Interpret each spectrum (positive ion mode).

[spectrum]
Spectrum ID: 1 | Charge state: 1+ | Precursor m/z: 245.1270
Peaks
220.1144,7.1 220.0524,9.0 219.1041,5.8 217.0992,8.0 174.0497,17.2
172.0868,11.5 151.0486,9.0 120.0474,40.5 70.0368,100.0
Ion formula probably C14H17N2O2+. A better scan would help confirm this. Retention 1.3 min.

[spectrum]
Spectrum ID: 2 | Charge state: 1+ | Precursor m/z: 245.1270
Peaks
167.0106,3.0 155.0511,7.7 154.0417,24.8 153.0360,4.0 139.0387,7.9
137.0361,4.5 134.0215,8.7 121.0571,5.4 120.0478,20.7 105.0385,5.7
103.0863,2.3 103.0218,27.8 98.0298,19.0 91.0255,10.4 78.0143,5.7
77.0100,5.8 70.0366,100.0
Ion formula probably C14H17N2O2+. A better scan would help confirm this. Some main peaks are unassigned, so the spectrum may be mixed. Retention 1.3 min.

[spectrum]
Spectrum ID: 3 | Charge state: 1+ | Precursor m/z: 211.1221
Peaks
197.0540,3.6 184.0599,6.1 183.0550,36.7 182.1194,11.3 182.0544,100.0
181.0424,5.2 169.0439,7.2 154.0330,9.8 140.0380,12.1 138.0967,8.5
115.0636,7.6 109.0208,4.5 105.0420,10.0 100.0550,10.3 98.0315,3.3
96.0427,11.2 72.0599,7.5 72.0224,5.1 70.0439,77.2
Ion formula C14H15N2+; adduct and structure open. A better scan would help confirm this. Retention 1.3 min.

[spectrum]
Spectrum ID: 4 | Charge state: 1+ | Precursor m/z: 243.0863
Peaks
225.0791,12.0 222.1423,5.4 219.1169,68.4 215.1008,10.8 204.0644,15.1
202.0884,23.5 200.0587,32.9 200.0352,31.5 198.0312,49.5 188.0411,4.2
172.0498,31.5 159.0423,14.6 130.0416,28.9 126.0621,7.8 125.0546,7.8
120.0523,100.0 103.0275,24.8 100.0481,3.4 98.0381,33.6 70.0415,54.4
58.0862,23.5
Ion formula C12H11N4O2+; adduct and structure open. A better scan would help confirm this. Retention 1.3 min.

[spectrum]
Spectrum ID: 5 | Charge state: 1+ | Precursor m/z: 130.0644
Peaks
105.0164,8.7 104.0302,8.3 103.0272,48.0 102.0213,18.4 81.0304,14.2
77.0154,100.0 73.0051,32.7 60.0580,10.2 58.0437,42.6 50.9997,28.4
Ion formula probably C9H8N+. A better scan would help confirm this. Some main peaks are unassigned, so the spectrum may be mixed. Retention 1.3 min.

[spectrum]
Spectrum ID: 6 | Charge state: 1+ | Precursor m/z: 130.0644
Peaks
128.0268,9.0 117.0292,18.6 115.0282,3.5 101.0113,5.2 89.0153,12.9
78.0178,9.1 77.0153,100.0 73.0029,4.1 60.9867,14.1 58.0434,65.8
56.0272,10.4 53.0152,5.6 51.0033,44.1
Ion formula probably C9H8N+. A better scan would help confirm this. Some main peaks are unassigned, so the spectrum may be mixed. Retention 1.3 min.

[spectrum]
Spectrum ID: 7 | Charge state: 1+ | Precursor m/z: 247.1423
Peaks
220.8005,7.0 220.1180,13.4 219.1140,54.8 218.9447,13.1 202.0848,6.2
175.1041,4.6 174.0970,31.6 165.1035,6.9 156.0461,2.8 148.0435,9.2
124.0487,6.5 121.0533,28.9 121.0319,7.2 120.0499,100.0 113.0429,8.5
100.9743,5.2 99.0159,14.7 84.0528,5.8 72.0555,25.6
Ion formula probably C14H19N2O2+. A better scan would help confirm this. Retention 1.4 min.

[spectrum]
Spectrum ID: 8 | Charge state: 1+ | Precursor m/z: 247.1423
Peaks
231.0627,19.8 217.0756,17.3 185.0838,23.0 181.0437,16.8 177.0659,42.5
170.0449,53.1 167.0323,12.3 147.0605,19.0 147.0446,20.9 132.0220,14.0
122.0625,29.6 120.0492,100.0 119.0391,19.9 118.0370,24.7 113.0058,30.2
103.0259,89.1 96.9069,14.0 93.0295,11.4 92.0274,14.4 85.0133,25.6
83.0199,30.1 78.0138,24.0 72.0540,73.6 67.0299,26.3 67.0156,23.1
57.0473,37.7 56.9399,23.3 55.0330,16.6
Ion formula probably C14H19N2O2+. A better scan would help confirm this. Some main peaks are unassigned, so the spectrum may be mixed. Retention 1.4 min.

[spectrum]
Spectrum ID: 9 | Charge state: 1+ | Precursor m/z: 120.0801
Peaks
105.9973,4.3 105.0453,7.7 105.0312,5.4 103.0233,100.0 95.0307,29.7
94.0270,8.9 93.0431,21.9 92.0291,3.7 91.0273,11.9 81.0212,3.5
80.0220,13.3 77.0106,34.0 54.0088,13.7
Ion formula probably C8H10N+. Retention 1.4 min.

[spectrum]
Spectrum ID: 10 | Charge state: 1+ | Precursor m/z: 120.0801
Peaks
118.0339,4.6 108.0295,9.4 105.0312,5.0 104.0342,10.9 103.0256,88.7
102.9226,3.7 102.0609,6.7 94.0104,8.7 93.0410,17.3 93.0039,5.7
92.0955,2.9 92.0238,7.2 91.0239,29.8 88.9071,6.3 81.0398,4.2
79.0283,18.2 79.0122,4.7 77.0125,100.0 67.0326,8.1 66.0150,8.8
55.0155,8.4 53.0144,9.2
Ion formula probably C8H10N+. A better scan would help confirm this. Some main peaks are unassigned, so the spectrum may be mixed. Retention 1.4 min.

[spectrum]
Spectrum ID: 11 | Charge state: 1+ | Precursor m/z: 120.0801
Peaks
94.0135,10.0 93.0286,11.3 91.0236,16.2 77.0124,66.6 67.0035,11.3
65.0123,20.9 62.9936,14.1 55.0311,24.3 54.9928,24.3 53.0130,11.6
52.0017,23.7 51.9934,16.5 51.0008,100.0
Ion formula probably C8H10N+. A better scan would help confirm this. Some main peaks are unassigned, so the spectrum may be mixed. Retention 1.4 min.

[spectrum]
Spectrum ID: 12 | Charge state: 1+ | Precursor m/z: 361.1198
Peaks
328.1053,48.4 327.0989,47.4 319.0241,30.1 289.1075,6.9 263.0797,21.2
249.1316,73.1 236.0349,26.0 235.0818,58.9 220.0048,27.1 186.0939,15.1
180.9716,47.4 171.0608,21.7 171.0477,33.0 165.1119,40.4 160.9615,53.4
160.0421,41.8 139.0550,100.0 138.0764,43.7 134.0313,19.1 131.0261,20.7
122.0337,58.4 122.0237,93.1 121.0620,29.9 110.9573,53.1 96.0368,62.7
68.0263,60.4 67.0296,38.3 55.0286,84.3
By mass alone: 67.0296 C3H3N2+, 55.0286 C2H3N2+. Formula: undetermined. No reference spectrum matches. Retention 1.4 min.

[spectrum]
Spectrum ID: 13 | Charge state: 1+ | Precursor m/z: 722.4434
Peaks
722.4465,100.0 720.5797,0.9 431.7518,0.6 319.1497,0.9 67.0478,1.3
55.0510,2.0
Ion formula probably C39H64NO11+. A better scan would help confirm this. Retention 1.4 min.

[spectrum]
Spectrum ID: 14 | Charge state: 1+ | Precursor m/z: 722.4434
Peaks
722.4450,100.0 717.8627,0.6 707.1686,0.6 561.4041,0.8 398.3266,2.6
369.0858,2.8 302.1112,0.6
C39H64NO11+; most likely C39H63NO11 as [M+H]+. No structure assigned. A better scan would help confirm this. (p = 0.72). Retention 1.4 min.
Chance of each structure for C39H63NO11 [M+H]+: beta2-Solanine, CC1CCC2C(C)C3C(CC4C5CC=C6CC(OC7OC(CO)C(O)C(OC8OC(CO)C(O)C(O)C8O)C7O)CCC6(C)C5CCC43C)N2C1: 0.34; CC1CCC2C(C)C3C(CC4C5CC=C6CC(OC7OC(COC8OC(CO)C(O)C(O)C8O)C(O)C(O)C7O)CCC6(C)C5CCC43C)N2C1: 0.05; other: 0.61
Peak assignments: 722.4450: C39H64NO11+ precursor; 398.3266: C23H44NO4+

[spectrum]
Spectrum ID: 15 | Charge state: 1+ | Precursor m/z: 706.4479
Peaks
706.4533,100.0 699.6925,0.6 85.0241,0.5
Ion formula probably C39H64NO10+. A better scan would help confirm this. Retention 1.4 min.

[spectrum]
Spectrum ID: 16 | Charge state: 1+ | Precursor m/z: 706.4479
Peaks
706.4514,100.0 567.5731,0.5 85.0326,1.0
Ion formula probably C39H64NO10+. A better scan would help confirm this. Retention 1.4 min.

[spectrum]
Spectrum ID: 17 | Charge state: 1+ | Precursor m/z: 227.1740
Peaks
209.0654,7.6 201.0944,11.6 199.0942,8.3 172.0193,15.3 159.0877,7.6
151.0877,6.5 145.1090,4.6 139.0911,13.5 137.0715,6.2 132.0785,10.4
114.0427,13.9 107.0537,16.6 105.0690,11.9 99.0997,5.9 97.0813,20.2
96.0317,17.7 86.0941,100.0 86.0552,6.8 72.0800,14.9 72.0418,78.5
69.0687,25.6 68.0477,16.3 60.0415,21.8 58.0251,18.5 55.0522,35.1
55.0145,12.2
Ion formula probably C12H23N2O2+. Some main peaks are unassigned, so the spectrum may be mixed. Retention 1.4 min.

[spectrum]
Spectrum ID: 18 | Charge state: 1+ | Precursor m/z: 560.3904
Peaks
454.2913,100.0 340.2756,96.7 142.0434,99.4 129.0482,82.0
Ion formula probably C33H54NO6+. A better scan would help confirm this. Retention 1.5 min.

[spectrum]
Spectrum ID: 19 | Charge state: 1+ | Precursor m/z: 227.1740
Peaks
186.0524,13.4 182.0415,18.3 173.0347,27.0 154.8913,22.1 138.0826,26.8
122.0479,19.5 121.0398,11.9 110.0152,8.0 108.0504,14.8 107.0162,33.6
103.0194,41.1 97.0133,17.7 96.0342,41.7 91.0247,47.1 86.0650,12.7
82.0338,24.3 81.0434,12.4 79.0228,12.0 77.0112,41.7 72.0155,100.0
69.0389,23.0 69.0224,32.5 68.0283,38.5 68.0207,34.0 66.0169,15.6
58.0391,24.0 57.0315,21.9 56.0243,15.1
Ion formula probably C12H23N2O2+. A better scan would help confirm this. Some main peaks are unassigned, so the spectrum may be mixed. Retention 1.5 min.

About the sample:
Species: Antarctic bacteria
Acquired on: Agilent QTOF
Medium: M1
Treatment: untreated control
Study: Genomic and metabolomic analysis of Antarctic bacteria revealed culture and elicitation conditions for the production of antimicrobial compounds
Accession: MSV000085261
